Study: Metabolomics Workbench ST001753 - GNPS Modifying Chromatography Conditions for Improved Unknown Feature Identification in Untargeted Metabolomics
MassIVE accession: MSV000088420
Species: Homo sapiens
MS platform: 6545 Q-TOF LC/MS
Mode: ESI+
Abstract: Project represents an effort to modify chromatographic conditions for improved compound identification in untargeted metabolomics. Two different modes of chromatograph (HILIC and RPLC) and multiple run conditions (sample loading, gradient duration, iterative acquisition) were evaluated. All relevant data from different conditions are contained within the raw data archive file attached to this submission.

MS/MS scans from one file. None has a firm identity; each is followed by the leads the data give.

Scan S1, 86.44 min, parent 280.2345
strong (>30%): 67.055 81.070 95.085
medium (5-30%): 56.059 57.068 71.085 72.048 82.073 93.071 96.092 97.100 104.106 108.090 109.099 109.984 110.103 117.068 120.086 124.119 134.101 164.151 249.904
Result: Small ions: 104.106 C5H14NO+, 71.085 C5H11+, 67.055 C5H7+. Often a marker: 104.106 (choline); isomers are possible.

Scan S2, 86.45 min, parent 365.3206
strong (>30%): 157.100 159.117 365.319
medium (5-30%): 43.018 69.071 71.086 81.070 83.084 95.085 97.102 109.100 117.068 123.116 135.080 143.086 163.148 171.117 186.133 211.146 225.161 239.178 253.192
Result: Tentative composition C27H41+.
Assigned peaks: 71.086: C5H11+; 81.070: C6H9+; 95.085: C7H11+; 97.102: C7H13+; 123.116: C9H15+; 143.086: C11H11+; 157.100: C12H13+; 159.117: C12H15+; 163.148: C12H19+; 171.117: C13H15+; 239.178: C18H23+; 365.319: C27H41+ (precursor)

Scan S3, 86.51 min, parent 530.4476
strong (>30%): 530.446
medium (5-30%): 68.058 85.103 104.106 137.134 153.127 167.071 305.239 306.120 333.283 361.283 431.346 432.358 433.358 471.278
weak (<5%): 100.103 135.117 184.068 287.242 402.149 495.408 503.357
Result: Small ions: 135.117 C10H15+, 104.106 C5H14NO+. Often a marker: 104.106 (choline); isomers are possible.

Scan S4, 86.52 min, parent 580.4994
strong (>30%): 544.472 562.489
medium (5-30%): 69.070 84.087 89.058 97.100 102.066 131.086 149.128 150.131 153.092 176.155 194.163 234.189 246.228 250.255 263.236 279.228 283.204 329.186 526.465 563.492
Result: Mass differences fit H2O to 562.489. Small ions: 149.128 C6H17N2O2+, 131.086 C10H11+, 69.070 C5H9+.

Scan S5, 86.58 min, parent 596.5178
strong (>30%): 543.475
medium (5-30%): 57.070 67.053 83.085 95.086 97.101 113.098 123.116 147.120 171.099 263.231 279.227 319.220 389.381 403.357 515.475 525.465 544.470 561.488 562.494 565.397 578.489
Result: Small ions: 97.101 C7H13+, 95.086 C7H11+, 83.085 C6H11+, 57.070 C4H9+.

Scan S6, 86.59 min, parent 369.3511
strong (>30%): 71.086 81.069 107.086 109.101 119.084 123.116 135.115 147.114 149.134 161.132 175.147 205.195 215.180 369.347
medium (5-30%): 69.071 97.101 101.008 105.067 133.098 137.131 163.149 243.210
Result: Small ions: 161.132 C12H17+, 109.101 C8H13+, 107.086 C8H11+, 97.101 C7H13+, 81.069 C6H9+, 71.086 C5H11+.

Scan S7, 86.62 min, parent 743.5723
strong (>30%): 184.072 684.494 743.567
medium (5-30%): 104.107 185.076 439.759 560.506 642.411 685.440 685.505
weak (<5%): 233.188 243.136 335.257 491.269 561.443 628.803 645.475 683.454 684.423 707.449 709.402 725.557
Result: Tentatively the lipid PC O-34:3 (C42H80NO7P, [M+H]+). What was isolated is the M+1 isotope of that ion.

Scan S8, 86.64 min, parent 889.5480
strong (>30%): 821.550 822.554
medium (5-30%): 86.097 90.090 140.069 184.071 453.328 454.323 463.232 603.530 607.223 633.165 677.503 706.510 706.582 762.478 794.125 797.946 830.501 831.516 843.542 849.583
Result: Mass differences fit CH2O2 to 843.542. Small ions: 86.097 C5H12N+.
